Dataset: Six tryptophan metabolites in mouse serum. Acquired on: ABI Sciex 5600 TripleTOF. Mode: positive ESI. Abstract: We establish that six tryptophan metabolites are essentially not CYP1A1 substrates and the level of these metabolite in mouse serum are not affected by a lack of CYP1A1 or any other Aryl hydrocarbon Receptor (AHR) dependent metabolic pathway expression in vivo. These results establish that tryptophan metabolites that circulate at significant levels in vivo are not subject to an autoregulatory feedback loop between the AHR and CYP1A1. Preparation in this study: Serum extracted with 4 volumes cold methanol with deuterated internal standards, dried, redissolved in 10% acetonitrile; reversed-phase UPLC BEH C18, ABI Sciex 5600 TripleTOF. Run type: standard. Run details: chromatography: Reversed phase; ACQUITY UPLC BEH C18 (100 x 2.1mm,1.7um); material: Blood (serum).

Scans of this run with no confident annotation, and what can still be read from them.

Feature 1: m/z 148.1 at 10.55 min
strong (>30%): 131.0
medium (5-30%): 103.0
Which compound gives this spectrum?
Reads as inorganic or metal-containing ion. A better scan would help confirm this.

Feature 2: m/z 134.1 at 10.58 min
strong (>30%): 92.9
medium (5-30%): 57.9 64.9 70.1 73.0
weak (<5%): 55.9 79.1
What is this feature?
Reads as inorganic or metal-containing ion. A better scan would help confirm this.

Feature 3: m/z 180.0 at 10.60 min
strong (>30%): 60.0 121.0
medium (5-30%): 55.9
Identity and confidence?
Reads as inorganic or metal-containing ion. A better scan would help confirm this.
